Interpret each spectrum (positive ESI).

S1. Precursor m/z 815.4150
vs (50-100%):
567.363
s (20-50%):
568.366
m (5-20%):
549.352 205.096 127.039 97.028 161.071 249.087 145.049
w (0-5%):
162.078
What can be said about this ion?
By mass alone: 127.039 C6H7O3+, 97.028 C5H5O2+. Observed at 14.8 min.

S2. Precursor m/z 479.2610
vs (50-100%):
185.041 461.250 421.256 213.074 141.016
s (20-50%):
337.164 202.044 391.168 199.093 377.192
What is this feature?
Mass differences fit H2O to 461.250. Ion C24H40NaO8+, likely [M+Na]+ of C24H40O8; structure open. Estimated probability 0.71. Observed at 14.9 min.

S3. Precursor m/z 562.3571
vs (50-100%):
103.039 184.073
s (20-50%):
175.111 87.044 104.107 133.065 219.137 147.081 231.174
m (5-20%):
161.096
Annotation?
By mass alone: 104.107 C5H14NO+, 103.039 C4H7O3+, 87.044 C4H7O2+. Observed at 15.1 min.

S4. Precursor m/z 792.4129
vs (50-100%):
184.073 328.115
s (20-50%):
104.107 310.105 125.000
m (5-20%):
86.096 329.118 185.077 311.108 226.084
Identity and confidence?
By mass alone: 104.107 C5H14NO+, 86.096 C5H12N+. Observed at 15.4 min.

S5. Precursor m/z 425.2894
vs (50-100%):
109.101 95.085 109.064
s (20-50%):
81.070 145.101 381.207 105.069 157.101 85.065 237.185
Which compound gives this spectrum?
Ion formula probably C24H41O6+. Estimated probability 0.64. Observed at 16.2 min.

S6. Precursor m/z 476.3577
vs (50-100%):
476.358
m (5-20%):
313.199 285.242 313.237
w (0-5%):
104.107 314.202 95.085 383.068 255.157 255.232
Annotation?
By mass alone: 104.107 C5H14NO+, 95.085 C7H11+. Observed at 16.4 min.

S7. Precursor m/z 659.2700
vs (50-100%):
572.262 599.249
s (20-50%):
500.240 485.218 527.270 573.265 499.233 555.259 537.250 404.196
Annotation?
Mass differences fit C2H4O2 to 599.249. Ion C35H39N4O9+, likely [M+H]+ of C35H38N4O9; structure open. Estimated probability 0.76. Observed at 16.5 min.

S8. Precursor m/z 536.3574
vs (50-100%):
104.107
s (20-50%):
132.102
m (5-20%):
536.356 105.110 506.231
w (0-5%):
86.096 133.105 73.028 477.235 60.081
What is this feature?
By mass alone: 132.102 C6H14NO2+, 104.107 C5H14NO+. Tentative formulas, best first: C30H50NO7+, score 0.77. Observed at 16.6 min.

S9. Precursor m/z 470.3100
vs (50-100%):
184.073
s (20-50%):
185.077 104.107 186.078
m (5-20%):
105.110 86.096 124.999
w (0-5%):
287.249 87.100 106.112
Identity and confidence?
By mass alone: 104.107 C5H14NO+, 86.096 C5H12N+. Observed at 16.7 min.

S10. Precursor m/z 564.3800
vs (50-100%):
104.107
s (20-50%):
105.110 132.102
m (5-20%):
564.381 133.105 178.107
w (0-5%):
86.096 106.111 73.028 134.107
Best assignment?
By mass alone: 132.102 C6H14NO2+, 104.107 C5H14NO+. Observed at 17.0 min.

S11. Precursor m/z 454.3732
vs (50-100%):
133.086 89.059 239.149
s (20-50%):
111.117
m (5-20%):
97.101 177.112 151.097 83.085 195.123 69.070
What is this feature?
Tentatively CCCCCCCCCCCOCCOCCOCCOCCOCCOCCO or a related isomer (C23H48O7, [M+NH4]+). Estimated probability 0.53. Observed at 17.0 min.

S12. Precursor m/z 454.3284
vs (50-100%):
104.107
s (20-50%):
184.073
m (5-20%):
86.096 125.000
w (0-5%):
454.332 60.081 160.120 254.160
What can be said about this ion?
Likely the lipid LPC O-14:0 (C22H48NO6P, [M+H]+). Estimated probability 0.80. Observed at 17.2 min.

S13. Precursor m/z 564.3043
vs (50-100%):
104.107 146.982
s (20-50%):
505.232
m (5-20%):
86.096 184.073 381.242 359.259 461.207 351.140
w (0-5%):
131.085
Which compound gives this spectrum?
Tentatively the lipid LPC 20:5 (C28H48NO7P, [M+Na]+). Estimated probability 0.65. Observed at 17.2 min.

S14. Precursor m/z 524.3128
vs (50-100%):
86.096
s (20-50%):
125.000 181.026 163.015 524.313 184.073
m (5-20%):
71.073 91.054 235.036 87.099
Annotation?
Ion formula probably C28H47NO6P+. Estimated probability 0.61. Observed at 17.2 min.
Possible structures for C28H47NO6P [M]+ (probability): CCC=CCC=CCC=CCC=CCC=CCCCC(=O)OC=CCOP(=O)(O)OCC[N+](C)(C)C: 24% | none of these: 76%

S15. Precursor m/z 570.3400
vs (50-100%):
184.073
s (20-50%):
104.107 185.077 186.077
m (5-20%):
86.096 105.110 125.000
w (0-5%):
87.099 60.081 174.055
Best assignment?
By mass alone: 104.107 C5H14NO+, 86.096 C5H12N+. Observed at 17.9 min.

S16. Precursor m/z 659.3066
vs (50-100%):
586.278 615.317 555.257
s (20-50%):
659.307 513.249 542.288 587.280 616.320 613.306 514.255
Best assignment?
Mass differences fit CO2 to 615.317, C6H10O4 to 513.249. Ion C36H43N4O8+, likely [M+H]+ of C36H42N4O8; structure open. Likely class: Tetrapyrroles and derivatives. Estimated probability 0.79. Observed at 17.9 min.

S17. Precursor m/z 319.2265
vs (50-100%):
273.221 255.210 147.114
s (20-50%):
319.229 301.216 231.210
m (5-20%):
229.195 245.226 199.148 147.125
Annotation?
Mass differences fit H2O to 301.216, CH2O2 to 273.221, CH2O2 + H2O to 255.210, C2H2O3 to 245.226. Ion C20H31O3+, likely [M+H]+ of C20H30O3; structure open. Estimated probability 0.74. Observed at 18.2 min.
Possible structures for C20H30O3 [M+H]+ (probability): Isosteviol, CC12CCC3C(CCC4C(C)(C(=O)O)CCCC34C)(CC1=O)C2: 19% | CC12CCC3C(CCC4C(C)(C(=O)O)CCCC43C)(C1)C(=O)C2: 8% | Steviol, C=C1CC23CCC4C(C)(C(=O)O)CCCC4(C)C2CCC1(O)C3: 5% | none of these: 68%

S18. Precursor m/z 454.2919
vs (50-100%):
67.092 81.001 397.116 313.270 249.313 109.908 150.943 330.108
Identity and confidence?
Ion formula probably C21H45NO7P+. Observed at 18.2 min.

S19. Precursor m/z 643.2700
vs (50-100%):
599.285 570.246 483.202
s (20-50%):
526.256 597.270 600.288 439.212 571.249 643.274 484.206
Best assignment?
No annotation. Observed at 18.2 min.

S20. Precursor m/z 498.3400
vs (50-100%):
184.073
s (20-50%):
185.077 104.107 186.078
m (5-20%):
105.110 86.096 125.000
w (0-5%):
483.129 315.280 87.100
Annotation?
By mass alone: 104.107 C5H14NO+, 86.096 C5H12N+. Observed at 18.3 min.

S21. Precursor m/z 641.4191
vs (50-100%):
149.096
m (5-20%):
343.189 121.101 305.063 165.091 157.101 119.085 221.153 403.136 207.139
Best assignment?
Ion formula probably C42H57O5+. Likely class: Prenol lipids. Estimated probability 0.69. Observed at 18.3 min.
Possible structures for C42H58O6 [M+H-H2O]+ (probability): Fucoxanthin, CC(=O)OC1CC(C)(C)C(=C=CC(C)=CC=CC(C)=CC=CC=C(C)C=CC=C(C)C(=O)CC23OC2(C)CC(O)CC3(C)C)C(C)(O)C1: 11% | none of these: 89%

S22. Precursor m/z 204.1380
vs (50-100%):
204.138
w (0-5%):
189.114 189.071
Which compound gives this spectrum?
Ion formula probably C13H18NO+. This scan alone may not settle the call. Estimated probability 0.76. Observed at 18.3 min.

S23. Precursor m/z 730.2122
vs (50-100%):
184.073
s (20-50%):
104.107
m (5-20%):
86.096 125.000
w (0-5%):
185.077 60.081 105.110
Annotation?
By mass alone: 104.107 C5H14NO+, 86.096 C5H12N+. Observed at 18.3 min.

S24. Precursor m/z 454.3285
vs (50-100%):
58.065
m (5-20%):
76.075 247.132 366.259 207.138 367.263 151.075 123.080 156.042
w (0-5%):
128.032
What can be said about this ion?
Ion formula probably C22H49NO6P+. Estimated probability 0.63. Observed at 18.6 min.
Possible structures for C22H48NO6P [M+H]+ (probability): CCCCCCCCCCCCCCCCOCC(O)COP(=O)(O)OCCNC: 26% | CNCCOP(=O)(O)OCC(COCCC(C)CCCC(C)CCCC(C)C)OC: 5% | none of these: 69%

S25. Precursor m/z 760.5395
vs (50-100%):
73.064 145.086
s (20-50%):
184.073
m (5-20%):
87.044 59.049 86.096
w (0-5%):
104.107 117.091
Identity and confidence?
By mass alone: 145.086 C7H13O3+, 87.044 C4H7O2+, 73.064 C4H9O+. Observed at 19.0 min.

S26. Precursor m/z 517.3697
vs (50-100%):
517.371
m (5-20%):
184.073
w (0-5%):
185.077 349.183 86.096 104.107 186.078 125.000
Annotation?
By mass alone: 104.107 C5H14NO+, 86.096 C5H12N+. Observed at 19.1 min.

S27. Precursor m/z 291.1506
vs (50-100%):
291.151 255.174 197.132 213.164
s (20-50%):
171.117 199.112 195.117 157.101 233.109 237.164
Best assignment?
Mass differences fit HCl to 255.174. By mass alone: 171.117 C13H15+, 157.101 C12H13+. Tentative formulas, best first: C18H24ClO+, score 0.63. Observed at 19.3 min.

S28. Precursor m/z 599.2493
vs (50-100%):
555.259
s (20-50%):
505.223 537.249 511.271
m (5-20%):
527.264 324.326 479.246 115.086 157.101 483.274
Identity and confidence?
Mass differences fit CO2 to 555.259. Ion C33H35N4O7+, likely [M+H]+ of C33H34N4O7; structure open. Likely class: Tetrapyrroles and derivatives. This scan alone may not settle the call. Estimated probability 0.89. Observed at 19.3 min.

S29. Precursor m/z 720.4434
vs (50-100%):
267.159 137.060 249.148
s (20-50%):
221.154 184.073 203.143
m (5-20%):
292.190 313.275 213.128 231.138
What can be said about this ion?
By mass alone: 137.060 C8H9O2+. Observed at 19.8 min.

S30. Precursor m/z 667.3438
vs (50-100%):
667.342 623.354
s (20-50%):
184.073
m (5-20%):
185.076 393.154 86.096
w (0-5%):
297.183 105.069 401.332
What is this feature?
Mass differences fit CO2 to 623.354. By mass alone: 105.069 C8H9+, 86.096 C5H12N+. Observed at 19.8 min.

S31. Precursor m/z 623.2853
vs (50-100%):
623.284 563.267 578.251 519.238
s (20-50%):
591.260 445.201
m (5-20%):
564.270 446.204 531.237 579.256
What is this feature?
Mass differences fit CH4O to 591.260. Ion formula probably C36H39N4O6+. Estimated probability 0.80. Observed at 20.5 min.
Possible structures for C36H38N4O6 [M+H]+ (probability): C=Cc1c2[nH]c(c1C)C=C1NC(=C3c4[nH]c(c(C)c4C(=O)C3C(=O)OC)C=c3[nH]c(c(C=O)c3CC)=C2)C(CCC(=O)OC)C1C: 14% | CC1=C(CCC(=O)O)c2cc3nc(cc4[nH]c(cc5[nH]c(cc1n2)c(C)c5C(C)C=O)c(C)c4C(C)C=O)C(C)=C3CCC(=O)O: 6% | C=Cc1c(C)c2cc3nc(cc4nc(cc5[nH]c(cc1[nH]2)c(C)c5C(C)OC(C)=O)C(C)=C4CCC(=O)O)C(CCC(=O)O)=C3C: 3% | none of these: 77%

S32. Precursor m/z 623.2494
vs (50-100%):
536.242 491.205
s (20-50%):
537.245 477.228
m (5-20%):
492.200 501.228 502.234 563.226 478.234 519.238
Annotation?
Tentative formulas, best first: C35H35N4O7+, score 0.11. Observed at 20.7 min.

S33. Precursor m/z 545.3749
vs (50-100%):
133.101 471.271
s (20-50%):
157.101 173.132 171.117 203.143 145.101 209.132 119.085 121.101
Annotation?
Ion C40H49O+, likely [M+H]+ of C40H48O; structure open. Likely class: Prenol lipids. Estimated probability 0.73. Observed at 20.8 min.

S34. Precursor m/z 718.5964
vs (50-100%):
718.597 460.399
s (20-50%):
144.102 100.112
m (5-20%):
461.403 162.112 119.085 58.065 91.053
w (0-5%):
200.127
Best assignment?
By mass alone: 162.112 C7H16NO3+, 144.102 C7H14NO2+, 100.112 C6H14N+. Tentative formulas, best first: C44H80NO6+, score 0.80. Observed at 21.0 min.

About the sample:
Source given for the study: environmental samples
Mass spectrometer: Q Exactive
Preparation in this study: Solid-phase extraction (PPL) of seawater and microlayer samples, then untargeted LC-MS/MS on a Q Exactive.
Extract: solid-phase extraction (PPL)
Material: dissolved organic matter
Setting: seaspray mesocosm
Study: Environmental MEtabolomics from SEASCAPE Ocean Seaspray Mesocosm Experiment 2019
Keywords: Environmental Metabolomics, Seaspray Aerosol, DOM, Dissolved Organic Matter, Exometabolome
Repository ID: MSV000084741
